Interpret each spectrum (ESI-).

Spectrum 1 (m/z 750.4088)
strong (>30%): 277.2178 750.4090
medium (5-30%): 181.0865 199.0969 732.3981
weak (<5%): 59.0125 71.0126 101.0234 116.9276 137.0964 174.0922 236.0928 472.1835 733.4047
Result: Mass differences fit H2O to 732.3981. No formula scored well. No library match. Collision energy 27.5.

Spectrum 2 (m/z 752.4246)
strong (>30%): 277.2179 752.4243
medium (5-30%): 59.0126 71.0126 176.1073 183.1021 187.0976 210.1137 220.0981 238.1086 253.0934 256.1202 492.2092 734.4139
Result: Mass differences fit H2O to 734.4139. No formula scored well. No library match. Collision energy 27.5.

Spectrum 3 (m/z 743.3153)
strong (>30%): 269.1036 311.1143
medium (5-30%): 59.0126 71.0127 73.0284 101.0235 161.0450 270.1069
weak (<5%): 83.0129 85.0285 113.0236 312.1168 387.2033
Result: Tentative composition C35H51O17-. Collision energy 27.5.
Fragment ions: m/z 161.0450 C6H9O5-; m/z 269.1036 C13H17O6-; m/z 311.1143 C15H19O7-

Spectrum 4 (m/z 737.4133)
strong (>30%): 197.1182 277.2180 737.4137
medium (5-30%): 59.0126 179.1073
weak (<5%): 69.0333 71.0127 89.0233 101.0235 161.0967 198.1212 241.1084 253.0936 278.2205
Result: Likely formula C39H62O13 ([M-H]-, ion C39H61O13-). Collision energy 27.5.
Fragment ions: m/z 179.1073 C11H15O2-; m/z 197.1182 C11H17O3-; m/z 241.1084 C12H17O5-; m/z 277.2180 C18H29O2-; m/z 737.4137 precursor

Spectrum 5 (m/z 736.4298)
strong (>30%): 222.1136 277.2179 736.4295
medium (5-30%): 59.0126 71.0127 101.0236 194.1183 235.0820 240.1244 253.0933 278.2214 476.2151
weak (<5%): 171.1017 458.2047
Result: No formula scored well. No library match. Collision energy 27.5.

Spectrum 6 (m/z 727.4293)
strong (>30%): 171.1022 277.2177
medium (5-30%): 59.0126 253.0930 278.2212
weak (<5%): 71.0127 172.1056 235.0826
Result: Likely formula C38H64O13 ([M-H]-, ion C38H63O13-). Collision energy 27.5.
Fragment ions: m/z 171.1022 C9H15O3-; m/z 253.0930 C9H17O8-; m/z 277.2177 C18H29O2-

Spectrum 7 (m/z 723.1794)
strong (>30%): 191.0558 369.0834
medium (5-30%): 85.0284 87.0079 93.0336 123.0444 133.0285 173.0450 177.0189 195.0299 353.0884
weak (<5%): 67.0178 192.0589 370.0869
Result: [M-H]- of C32H36O19; a weak lead is O=C(C=Cc1ccc(OC(C(=O)OC2CC(O)(C(=O)O)CC(O)C2O)C(O)c2ccc(O)c(O)c2)c(O)c1)OC1CC(O)(C(=O)O)CC(O)C1O or something close to it. Class: Organooxygen compounds. Collision energy 27.5.
Fragment ions: m/z 87.0079 C3H3O3-; m/z 123.0444 C7H7O2-; m/z 173.0450 C7H9O5-; m/z 177.0189 C9H5O4-; m/z 191.0558 C7H11O6-; m/z 195.0299 C9H7O5-; m/z 353.0884 C16H17O9-; m/z 369.0834 C16H17O10-
Candidates for C32H36O19 [M-H]-, with the chance of each: O=C(C=Cc1ccc(OC(C(=O)OC2CC(O)(C(=O)O)CC(O)C2O)C(O)c2ccc(O)c(O)c2)c(O)c1)OC1CC(O)(C(=O)O)CC(O)C1O, p=0.24; not listed, p=0.76

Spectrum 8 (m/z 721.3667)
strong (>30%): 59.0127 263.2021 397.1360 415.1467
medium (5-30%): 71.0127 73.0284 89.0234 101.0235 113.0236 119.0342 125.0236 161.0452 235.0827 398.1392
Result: Candidate ion formulas, none certain: C35H53N4O12-, score 0.08. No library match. Collision energy 27.5.

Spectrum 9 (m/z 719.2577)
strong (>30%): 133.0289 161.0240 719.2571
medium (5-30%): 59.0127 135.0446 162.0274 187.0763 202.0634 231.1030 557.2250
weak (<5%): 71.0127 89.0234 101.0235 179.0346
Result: Likely formula C35H44O16 ([M-H]-, ion C35H43O16-). Collision energy 27.5.
Fragment ions: m/z 133.0289 C8H5O2-; m/z 135.0446 C8H7O2-; m/z 161.0240 C9H5O3-; m/z 187.0763 C12H11O2-; m/z 231.1030 C14H15O3-; m/z 557.2250 C26H37O13-; m/z 719.2571 precursor

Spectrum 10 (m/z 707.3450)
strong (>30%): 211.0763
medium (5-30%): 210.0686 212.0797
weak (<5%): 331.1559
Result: Tentative composition C41H47N4O7-. Collision energy 27.5.
Fragment ions: m/z 211.0763 C14H11O2-
Candidates for C41H48N4O7 [M-H]-, with the chance of each: COc1ccc(C(C)(C)c2ccc(OCC3CCN(C(=O)CCCCCNc4ccc5c(c4)C(=O)N(C4CCC(=O)NC4=O)C5=O)CC3)cc2)cc1, p=0.22; not listed, p=0.78

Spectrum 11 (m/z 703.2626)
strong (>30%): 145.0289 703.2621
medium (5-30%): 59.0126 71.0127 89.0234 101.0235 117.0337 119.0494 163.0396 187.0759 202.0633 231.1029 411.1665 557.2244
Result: Tentative composition C35H43O15-. Collision energy 27.5.
Fragment ions: m/z 145.0289 C9H5O2-; m/z 163.0396 C9H7O3-; m/z 187.0759 C12H11O2-; m/z 202.0633 C12H10O3-•; m/z 231.1029 C14H15O3-; m/z 411.1665 C20H27O9-; m/z 557.2244 C26H37O13-; m/z 703.2621 precursor

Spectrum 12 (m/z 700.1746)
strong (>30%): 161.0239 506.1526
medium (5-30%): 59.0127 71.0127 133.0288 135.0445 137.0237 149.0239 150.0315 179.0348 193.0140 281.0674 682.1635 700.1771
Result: Mass differences fit H2O to 682.1635. Candidate ion formulas, none certain: C40H23FN7O5-, score 0.79; C27H31FN5O16-, score 0.21. Top candidate: [M-H]- of C40H24FN7O5. Under C40H23FN7O5-: main product ions: 682.1635 C40H21FN7O4-, 179.0348 C9H7O4-, 137.0237 C7H5O3-. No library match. Collision energy 27.5.

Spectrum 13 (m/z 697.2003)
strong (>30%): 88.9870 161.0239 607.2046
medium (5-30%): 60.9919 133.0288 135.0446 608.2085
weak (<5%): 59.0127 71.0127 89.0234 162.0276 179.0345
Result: No formula scored well. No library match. Collision energy 27.5.

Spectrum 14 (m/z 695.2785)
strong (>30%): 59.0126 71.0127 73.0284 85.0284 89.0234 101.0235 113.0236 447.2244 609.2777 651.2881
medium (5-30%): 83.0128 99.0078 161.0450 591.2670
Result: Mass differences fit CO2 to 651.2881, C3H2O3 to 609.2777. Candidate ion formulas, none certain: C31H43N4O14-, score 0.08. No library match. Collision energy 27.5.

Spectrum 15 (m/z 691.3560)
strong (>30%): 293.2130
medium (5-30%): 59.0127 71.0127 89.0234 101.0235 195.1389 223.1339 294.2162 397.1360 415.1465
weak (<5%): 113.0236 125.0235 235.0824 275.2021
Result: Tentative composition C33H55O15-. Collision energy 27.5.
Fragment ions: m/z 113.0236 C5H5O3-; m/z 195.1389 C12H19O2-; m/z 223.1339 C13H19O3-; m/z 275.2021 C18H27O2-; m/z 293.2130 C18H29O3-; m/z 397.1360 C15H25O12-; m/z 415.1465 C15H27O13-

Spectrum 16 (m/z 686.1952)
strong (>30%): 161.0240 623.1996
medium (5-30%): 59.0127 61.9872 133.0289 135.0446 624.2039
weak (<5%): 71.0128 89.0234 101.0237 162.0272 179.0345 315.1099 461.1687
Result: Tentative composition C29H36NO18-. Collision energy 27.5.
Fragment ions: m/z 133.0289 C8H5O2-; m/z 135.0446 C8H7O2-; m/z 161.0240 C9H5O3-; m/z 179.0345 C9H7O4-

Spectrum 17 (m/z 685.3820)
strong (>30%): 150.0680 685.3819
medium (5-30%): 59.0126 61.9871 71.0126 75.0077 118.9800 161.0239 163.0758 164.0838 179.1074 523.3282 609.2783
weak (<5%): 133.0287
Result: No formula scored well. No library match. Collision energy 27.5.

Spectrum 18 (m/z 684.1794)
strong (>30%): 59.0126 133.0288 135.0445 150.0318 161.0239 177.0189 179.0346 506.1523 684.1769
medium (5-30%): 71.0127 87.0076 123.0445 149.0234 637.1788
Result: No formula scored well. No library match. Collision energy 27.5.

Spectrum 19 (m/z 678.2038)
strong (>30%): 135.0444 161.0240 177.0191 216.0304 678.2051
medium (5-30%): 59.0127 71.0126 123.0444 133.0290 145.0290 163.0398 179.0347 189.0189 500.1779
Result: Tentative composition C31H36NO16-. Collision energy 27.5.
Fragment ions: m/z 123.0444 C7H7O2-; m/z 133.0290 C8H5O2-; m/z 135.0444 C8H7O2-; m/z 145.0290 C9H5O2-; m/z 161.0240 C9H5O3-; m/z 163.0398 C9H7O3-; m/z 177.0191 C9H5O4-; m/z 179.0347 C9H7O4-; m/z 216.0304 C11H6NO4-; m/z 500.1779 C22H30NO12-; m/z 678.2051 precursor

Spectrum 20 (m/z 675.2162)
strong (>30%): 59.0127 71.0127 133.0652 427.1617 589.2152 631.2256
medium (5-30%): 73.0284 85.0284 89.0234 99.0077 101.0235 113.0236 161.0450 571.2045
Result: Mass differences fit CO2 to 631.2256, C3H2O3 to 589.2152. No formula scored well. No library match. Collision energy 27.5.

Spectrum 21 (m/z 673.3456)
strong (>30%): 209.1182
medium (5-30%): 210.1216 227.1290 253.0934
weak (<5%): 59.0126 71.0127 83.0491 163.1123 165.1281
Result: Likely the lipid MGDG 24:4;O4 (C33H54O14, [M-H]-). Collision energy 27.5.
Fragment ions: m/z 209.1182 C12H17O3-; m/z 227.1290 C12H19O4-; m/z 253.0934 C9H17O8-

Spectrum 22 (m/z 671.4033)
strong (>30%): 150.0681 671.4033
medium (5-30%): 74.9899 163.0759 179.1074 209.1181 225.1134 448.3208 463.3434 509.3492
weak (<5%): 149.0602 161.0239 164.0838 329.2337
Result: Likely formula C35H60O12 ([M-H]-, ion C35H59O12-). Collision energy 27.5.
Fragment ions: m/z 149.0602 C9H9O2-; m/z 150.0681 C9H10O2-•; m/z 161.0239 C9H5O3-; m/z 163.0759 C10H11O2-; m/z 164.0838 C10H12O2-•; m/z 179.1074 C11H15O2-; m/z 209.1181 C12H17O3-; m/z 225.1134 C12H17O4-; m/z 329.2337 C18H33O5-; m/z 448.3208 C27H44O5-•; m/z 463.3434 C28H47O5-; m/z 509.3492 C29H49O7-; m/z 671.4033 precursor

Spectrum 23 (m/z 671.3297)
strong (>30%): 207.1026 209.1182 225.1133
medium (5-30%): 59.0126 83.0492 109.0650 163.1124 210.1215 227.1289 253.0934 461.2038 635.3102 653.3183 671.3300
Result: Likely formula C33H52O14 ([M-H]-, ion C33H51O14-). Collision energy 27.5.
Fragment ions: m/z 163.1124 C11H15O-; m/z 207.1026 C12H15O3-; m/z 209.1182 C12H17O3-; m/z 225.1133 C12H17O4-; m/z 227.1289 C12H19O4-; m/z 253.0934 C9H17O8-; m/z 461.2038 C21H33O11-; m/z 635.3102 C33H47O12-; m/z 653.3183 C33H49O13-; m/z 671.3300 precursor

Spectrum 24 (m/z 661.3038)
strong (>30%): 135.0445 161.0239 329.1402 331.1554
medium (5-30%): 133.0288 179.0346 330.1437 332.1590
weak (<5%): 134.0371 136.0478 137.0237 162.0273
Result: Candidate ion formulas, none certain: C34H44F3N4O4S-, score 0.11. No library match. Collision energy 27.5.

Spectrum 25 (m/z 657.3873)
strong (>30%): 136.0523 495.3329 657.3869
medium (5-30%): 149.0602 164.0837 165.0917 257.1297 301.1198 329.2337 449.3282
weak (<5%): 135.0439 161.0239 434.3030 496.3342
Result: Tentative composition C34H57O12-. Collision energy 27.5.
Fragment ions: m/z 136.0523 C8H8O2-•; m/z 149.0602 C9H9O2-; m/z 161.0239 C9H5O3-; m/z 164.0837 C10H12O2-•; m/z 165.0917 C10H13O2-; m/z 329.2337 C18H33O5-; m/z 434.3030 C26H42O5-•; m/z 449.3282 C27H45O5-; m/z 495.3329 C28H47O7-; m/z 657.3869 precursor

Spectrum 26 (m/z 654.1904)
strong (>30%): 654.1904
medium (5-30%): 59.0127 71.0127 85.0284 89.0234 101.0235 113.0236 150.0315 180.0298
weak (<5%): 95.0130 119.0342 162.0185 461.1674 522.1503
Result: Mass differences fit C5H8O4 to 522.1503. Fragments with one fitting formula: 150.0315 C6H4N3O2-. No formula scored well. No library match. Collision energy 27.5.

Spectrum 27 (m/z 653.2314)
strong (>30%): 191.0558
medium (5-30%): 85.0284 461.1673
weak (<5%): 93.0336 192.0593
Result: Tentative composition C27H41O18-. Collision energy 27.5.
Fragment ions: m/z 191.0558 C7H11O6-; m/z 461.1673 C20H29O12-

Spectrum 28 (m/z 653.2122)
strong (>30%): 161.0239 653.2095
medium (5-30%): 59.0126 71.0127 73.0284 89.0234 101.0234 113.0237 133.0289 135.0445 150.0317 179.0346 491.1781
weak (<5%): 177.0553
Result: Tentative composition C30H37O16-. Collision energy 27.5.
Fragment ions: m/z 113.0237 C5H5O3-; m/z 133.0289 C8H5O2-; m/z 135.0445 C8H7O2-; m/z 150.0317 C8H6O3-•; m/z 161.0239 C9H5O3-; m/z 177.0553 C10H9O3-; m/z 179.0346 C9H7O4-; m/z 491.1781 C21H31O13-; m/z 653.2095 precursor

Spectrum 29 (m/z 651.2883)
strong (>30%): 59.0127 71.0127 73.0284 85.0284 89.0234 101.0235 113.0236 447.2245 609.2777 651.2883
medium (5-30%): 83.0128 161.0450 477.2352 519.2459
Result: Tentative composition C29H47O16-. Collision energy 27.5.

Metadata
Species named by the depositors: Michelia maudiae
MS platform: Q Exactive
Dataset: Reference metabolome of Michelia maudiae, several tissues, redundant spectra removed
